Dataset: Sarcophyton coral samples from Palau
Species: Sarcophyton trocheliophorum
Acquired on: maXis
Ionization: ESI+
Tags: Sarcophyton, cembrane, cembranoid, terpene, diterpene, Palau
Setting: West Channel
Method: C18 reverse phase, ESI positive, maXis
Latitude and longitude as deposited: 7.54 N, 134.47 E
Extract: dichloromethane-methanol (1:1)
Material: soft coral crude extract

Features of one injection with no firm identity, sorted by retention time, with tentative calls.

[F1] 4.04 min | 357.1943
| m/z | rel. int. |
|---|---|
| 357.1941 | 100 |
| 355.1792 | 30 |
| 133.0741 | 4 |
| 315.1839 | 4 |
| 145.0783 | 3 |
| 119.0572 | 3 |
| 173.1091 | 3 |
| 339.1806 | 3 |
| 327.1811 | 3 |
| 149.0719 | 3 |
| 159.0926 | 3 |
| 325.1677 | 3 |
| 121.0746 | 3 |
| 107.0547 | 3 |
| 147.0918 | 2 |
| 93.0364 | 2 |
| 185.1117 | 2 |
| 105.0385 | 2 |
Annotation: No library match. Formula candidates: C17H30N2O4P+ (42% of fragment height). Losses from the precursor: C2H2O to 315.1839.

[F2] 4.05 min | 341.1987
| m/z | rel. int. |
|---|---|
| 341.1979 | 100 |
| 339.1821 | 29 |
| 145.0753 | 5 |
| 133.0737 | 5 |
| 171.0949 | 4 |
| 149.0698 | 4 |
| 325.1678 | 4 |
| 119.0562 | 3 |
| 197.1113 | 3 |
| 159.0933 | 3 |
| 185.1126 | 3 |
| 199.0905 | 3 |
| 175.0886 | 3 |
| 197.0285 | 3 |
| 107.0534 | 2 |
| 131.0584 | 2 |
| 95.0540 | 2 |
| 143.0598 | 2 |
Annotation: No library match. No confident formula.

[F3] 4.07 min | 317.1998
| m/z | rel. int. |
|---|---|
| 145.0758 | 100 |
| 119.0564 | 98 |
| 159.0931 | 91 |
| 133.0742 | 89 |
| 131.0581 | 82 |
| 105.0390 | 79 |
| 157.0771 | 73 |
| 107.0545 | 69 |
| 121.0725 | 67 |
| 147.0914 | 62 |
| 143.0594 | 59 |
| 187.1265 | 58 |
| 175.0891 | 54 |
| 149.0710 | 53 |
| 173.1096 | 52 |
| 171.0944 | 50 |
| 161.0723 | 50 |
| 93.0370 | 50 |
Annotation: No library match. No confident formula.

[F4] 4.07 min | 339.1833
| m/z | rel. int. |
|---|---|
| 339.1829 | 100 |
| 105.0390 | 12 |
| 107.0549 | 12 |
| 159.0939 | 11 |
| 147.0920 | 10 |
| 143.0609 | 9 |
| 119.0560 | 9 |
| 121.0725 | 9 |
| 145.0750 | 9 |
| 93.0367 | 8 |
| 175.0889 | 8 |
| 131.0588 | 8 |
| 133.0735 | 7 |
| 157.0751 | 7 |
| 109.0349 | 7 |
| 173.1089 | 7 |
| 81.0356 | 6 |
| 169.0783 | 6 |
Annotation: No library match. No confident formula.

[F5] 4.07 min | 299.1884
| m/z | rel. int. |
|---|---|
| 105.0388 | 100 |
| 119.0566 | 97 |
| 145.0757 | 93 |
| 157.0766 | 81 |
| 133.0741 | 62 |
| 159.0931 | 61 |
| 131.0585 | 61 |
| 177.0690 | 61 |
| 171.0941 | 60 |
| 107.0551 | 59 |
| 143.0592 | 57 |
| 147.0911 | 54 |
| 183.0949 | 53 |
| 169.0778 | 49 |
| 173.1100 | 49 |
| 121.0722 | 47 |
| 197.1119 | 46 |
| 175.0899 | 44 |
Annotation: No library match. No confident formula.

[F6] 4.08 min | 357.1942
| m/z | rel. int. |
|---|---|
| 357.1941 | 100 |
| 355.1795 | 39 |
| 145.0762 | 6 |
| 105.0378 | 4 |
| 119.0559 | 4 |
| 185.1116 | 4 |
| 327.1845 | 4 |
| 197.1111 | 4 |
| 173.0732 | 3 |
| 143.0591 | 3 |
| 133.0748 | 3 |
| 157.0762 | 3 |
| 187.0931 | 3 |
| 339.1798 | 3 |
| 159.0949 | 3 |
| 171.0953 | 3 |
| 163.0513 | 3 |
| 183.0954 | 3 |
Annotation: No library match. No confident formula.

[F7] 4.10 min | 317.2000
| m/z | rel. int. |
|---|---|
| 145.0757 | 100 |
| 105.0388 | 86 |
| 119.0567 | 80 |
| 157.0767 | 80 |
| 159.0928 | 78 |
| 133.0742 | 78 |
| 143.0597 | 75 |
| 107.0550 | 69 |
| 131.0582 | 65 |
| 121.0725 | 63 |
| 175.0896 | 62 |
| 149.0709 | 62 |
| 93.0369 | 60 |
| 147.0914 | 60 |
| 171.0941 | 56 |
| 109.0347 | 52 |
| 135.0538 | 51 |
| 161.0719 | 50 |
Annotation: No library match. No confident formula.

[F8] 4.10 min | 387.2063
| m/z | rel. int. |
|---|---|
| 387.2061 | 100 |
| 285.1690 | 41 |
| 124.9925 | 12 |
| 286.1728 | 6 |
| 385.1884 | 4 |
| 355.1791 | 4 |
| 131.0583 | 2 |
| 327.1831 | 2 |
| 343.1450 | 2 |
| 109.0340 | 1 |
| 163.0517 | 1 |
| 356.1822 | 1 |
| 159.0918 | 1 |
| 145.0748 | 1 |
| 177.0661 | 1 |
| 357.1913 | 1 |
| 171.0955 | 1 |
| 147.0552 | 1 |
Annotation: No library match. Formula candidates: C17H31N4O4S+ (55% of fragment height). Losses from the precursor: CH4O to 355.1791.
